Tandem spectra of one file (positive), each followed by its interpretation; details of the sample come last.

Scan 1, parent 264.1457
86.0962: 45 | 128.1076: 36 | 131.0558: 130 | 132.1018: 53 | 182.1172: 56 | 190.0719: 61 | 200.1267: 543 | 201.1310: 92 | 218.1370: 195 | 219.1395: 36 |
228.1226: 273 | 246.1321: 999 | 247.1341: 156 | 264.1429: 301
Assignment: Neutral losses: 2 H2O to 228.1226. Small ions: 132.1018 C6H14NO2+. Observed at 0.6 min.

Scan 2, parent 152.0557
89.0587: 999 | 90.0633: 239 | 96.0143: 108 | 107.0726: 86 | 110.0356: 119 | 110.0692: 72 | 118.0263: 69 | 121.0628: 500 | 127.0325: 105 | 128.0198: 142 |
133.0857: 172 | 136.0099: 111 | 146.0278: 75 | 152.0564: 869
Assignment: Small ions: 89.0587 C4H9O2+. Observed at 0.6 min.

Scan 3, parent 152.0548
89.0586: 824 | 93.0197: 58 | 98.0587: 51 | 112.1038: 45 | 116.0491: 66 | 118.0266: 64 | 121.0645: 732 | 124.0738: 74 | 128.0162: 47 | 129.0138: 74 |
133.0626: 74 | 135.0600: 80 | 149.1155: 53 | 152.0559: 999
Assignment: Small ions: 89.0586 C4H9O2+. Observed at 0.6 min.

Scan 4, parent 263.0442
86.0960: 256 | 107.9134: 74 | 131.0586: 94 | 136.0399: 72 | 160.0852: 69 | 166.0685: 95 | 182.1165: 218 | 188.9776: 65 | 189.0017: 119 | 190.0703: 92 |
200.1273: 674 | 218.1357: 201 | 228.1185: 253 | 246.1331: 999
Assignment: Not annotated. Observed at 0.7 min.

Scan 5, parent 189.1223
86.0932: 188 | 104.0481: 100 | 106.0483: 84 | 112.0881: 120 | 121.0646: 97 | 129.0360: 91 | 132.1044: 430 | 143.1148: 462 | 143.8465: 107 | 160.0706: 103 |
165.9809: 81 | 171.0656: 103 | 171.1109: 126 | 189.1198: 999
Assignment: Neutral losses: H2O to 171.1109. Observed at 1.1 min.

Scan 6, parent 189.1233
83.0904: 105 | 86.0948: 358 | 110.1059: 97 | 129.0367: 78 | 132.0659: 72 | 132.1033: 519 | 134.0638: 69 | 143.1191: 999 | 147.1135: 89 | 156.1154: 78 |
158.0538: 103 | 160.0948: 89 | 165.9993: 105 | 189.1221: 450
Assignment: Composition C8H17N2O3+; not identified further. A better scan would help confirm this. Observed at 1.1 min.

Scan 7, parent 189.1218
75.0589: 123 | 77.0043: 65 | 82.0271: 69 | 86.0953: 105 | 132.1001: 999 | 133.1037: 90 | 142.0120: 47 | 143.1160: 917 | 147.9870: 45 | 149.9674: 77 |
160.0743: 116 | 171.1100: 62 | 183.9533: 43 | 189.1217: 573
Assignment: Neutral losses: CH2O2 to 143.1160. Small ions: 86.0953 C5H12N+. Observed at 1.1 min.

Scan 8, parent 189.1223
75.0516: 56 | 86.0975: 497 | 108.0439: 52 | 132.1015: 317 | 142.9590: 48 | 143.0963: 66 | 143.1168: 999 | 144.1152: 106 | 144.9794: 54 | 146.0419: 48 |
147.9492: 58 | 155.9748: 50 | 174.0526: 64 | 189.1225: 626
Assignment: Neutral losses: CH2O2 to 143.1168. Likely formula C8H16N2O3 ([M+H]+, ion C8H17N2O3+). A better scan would help confirm this. Observed at 1.2 min.
Possible structures for C8H16N2O3 [M+H]+ (probability): Gly-Leu, CC(C)CC(NC(=O)CN)C(=O)O 0.30 | Gly-Ile, CCC(C)C(NC(=O)CN)C(=O)O 0.08 | other 0.62

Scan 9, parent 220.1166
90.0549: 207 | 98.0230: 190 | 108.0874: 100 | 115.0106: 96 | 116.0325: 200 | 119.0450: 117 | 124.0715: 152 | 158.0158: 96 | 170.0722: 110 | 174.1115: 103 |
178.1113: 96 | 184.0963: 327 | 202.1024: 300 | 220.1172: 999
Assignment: Neutral losses: CH2O2 to 174.1115. Assigned ions: 184.0963 C9H14NO3+, 174.1115 C8H16NO3+, 116.0325 C4H6NO3+, 98.0230 C4H4NO2+, 90.0549 C3H8NO2+. Tentative composition C9H18NO5+. Observed at 1.3 min.

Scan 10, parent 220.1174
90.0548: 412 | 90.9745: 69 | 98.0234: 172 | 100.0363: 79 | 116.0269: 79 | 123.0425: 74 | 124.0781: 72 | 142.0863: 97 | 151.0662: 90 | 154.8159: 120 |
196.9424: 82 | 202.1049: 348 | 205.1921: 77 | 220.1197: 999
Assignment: Neutral losses: H2O to 202.1049. Small ions: 90.0548 C3H8NO2+. Observed at 1.4 min.

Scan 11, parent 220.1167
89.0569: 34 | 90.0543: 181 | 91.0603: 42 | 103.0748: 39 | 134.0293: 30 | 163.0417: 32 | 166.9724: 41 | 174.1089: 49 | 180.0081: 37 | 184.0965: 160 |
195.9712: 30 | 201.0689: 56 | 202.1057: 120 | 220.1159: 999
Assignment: Neutral losses: H2O to 202.1057. Assigned ions: 184.0965 C9H14NO3+, 90.0543 C3H8NO2+. Composition C9H18NO5+; not identified further. Observed at 1.4 min.

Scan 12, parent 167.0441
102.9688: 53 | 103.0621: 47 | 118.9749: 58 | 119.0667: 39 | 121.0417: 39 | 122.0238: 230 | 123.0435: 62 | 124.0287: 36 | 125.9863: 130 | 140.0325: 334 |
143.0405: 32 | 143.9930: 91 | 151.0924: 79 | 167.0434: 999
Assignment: Neutral losses: HCN to 140.0325. Composition C7H7N2O3+; not identified further. A better scan would help confirm this. Observed at 1.5 min.

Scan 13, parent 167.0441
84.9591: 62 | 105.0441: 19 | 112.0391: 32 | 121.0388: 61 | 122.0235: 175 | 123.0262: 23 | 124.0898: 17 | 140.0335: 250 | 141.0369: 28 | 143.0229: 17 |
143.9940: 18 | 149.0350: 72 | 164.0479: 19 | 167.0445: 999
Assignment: Neutral losses: HCN to 140.0335, CH2O2 to 121.0388. Likely formula C7H6N2O3 ([M+H]+, ion C7H7N2O3+). A better scan would help confirm this. Observed at 1.5 min.

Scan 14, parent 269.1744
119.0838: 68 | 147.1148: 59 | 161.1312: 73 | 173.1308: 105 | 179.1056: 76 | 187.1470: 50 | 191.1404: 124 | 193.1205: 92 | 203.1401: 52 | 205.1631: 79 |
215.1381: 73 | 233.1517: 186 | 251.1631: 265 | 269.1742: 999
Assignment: Neutral losses: H2O to 251.1631, 2 H2O to 233.1517. Fragment formulas: 251.1631 C15H23O3+, 233.1517 C15H21O2+, 173.1308 C13H17+. Likely formula C15H24O4 ([M+H]+, ion C15H25O4+). Observed at 2.6 min.
Possible structures for C15H24O4 [M+H]+ (probability): Deoxydihydro-artemisinin, CC1CCC2C(C)C(O)OC3OC4(C)CCC1C32O4 0.10 | CC1CCC2C(C)COC3OC4(C)CCC1C32OO4 0.03 | other 0.87

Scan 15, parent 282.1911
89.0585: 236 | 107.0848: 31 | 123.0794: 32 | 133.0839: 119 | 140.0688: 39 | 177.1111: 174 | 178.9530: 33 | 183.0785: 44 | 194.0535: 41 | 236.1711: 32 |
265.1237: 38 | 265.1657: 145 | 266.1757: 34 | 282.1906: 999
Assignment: Composition C12H28NO6+; not identified further. A better scan would help confirm this. Observed at 2.6 min.

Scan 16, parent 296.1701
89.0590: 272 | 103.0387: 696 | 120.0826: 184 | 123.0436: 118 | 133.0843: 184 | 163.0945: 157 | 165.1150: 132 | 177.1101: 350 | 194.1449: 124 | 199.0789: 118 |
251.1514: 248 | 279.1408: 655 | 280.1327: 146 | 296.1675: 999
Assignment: Tentatively 1,4,7,10,13,16-hexaoxacyclooctadecan-2-one, O=C1COCCOCCOCCOCCOCCO1 (C12H22O7, [M+NH4]+). A better scan would help confirm this. Observed at 2.6 min.
Possible structures for C12H22O7 [M+NH4]+ (probability): 1,4,7,10,13,16-hexaoxacyclooctadecan-2-one, O=C1COCCOCCOCCOCCOCCO1 0.60 | other 0.40

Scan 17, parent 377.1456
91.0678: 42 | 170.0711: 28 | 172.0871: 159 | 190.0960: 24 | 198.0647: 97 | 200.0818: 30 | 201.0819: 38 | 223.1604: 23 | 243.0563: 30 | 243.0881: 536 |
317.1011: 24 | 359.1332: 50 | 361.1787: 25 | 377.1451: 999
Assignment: Tentatively Riboflavin, Cc1cc2nc3c(=O)[nH]c(=O)nc-3n(CC(O)C(O)C(O)CO)c2cc1C (C17H20N4O6, [M+H]+). Observed at 2.6 min.
Possible structures for C17H20N4O6 [M+H]+ (probability): Riboflavin, Cc1cc2nc3c(=O)[nH]c(=O)nc-3n(CC(O)C(O)C(O)CO)c2cc1C 0.58 | Cc1ccc2c(nc3c(=O)[nH]c(=O)nc-3n2CC(O)C(O)C(O)CO)c1C 0.06 | Cc1ccc2nc3c(=O)[nH]c(=O)nc-3n(CC(O)C(O)C(O)CO)c2c1C 0.05 | other 0.31

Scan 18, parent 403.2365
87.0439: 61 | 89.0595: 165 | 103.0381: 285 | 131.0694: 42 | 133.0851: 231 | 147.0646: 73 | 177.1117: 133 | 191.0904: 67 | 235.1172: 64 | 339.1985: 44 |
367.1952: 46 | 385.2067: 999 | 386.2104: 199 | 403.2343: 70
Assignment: Reads as magnesium adduct ion (MgC14H36N4O6Na+). Observed at 2.6 min.

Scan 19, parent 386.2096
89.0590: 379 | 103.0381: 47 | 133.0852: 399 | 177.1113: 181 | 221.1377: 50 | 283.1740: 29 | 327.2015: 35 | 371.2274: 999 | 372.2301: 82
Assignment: Reads as magnesium adduct ion (MgC13H34N2O9+). A better scan would help confirm this. Observed at 2.6 min.

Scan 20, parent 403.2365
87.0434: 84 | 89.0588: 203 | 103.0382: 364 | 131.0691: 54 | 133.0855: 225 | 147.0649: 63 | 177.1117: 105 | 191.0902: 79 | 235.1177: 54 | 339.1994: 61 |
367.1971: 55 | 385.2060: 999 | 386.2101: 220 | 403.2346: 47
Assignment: Reads as magnesium adduct ion (MgC14H36N4O6Na+). Observed at 2.7 min.

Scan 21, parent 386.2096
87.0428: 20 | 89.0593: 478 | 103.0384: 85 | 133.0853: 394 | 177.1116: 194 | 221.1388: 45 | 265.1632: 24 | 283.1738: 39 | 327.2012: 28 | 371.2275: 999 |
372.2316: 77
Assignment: Reads as magnesium adduct ion (MgC13H34N2O9+). A better scan would help confirm this. Observed at 2.7 min.

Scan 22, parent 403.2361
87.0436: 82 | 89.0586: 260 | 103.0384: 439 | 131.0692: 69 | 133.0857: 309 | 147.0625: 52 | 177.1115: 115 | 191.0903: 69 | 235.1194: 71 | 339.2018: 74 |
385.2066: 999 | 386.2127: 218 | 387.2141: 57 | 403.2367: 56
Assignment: Reads as magnesium adduct ion (MgC14H36N4O6Na+). Observed at 2.7 min.

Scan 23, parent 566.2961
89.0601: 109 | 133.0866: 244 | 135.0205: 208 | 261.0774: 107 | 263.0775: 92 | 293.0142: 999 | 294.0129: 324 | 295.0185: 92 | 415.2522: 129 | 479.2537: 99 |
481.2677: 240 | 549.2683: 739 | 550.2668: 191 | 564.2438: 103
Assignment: Neutral losses: NH3 to 549.2683. Tentative composition C29H44NO10+. Another ion of the same compound would help confirm this. Observed at 2.7 min.

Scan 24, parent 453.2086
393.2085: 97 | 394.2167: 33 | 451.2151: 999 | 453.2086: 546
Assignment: Tentative composition C18H38KO10+. Another ion of the same compound would help confirm this. Some main peaks are unassigned, so the spectrum may be mixed. Observed at 2.7 min.

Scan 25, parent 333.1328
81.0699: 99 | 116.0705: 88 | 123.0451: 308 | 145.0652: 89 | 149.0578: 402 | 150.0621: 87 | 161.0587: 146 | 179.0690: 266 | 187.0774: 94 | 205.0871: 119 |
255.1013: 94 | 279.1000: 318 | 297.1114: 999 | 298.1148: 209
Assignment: Neutral losses: 2 H2O to 297.1114, 3 H2O to 279.1000. Composition C18H21O6+; not identified further. A better scan would help confirm this. Observed at 2.7 min.

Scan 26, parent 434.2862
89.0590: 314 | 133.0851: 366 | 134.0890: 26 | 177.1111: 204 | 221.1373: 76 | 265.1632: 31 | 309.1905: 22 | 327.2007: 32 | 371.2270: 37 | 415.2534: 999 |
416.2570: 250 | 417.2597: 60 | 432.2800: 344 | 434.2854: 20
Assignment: Small ions: 133.0851 C6H13O3+, 89.0590 C4H9O2+. Observed at 2.8 min.

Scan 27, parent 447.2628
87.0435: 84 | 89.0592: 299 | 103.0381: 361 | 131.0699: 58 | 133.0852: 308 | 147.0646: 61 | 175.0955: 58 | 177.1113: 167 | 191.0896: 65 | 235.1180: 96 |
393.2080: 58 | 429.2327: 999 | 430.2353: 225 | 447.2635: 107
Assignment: Small ions: 133.0852 C6H13O3+, 103.0381 C4H7O3+, 89.0592 C4H9O2+. Observed at 2.8 min.

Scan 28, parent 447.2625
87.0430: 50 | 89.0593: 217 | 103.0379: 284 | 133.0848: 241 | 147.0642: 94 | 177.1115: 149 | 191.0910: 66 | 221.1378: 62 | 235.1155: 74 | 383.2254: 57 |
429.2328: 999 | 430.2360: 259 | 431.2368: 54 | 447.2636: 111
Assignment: Small ions: 103.0379 C4H7O3+, 89.0593 C4H9O2+, 87.0430 C4H7O2+. Observed at 2.8 min.

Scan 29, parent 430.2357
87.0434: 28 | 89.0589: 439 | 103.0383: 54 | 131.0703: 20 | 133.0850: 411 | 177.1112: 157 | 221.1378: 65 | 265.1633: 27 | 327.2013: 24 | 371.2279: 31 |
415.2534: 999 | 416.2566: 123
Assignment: Small ions: 103.0383 C4H7O3+, 89.0589 C4H9O2+. Observed at 2.8 min.

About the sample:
Organism: Homo sapiens
Acquired on: maXis impact HD
Run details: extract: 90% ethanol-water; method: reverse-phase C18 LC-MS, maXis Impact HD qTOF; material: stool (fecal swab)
Title: American Gut Phase 1 - Metabolomics
Repository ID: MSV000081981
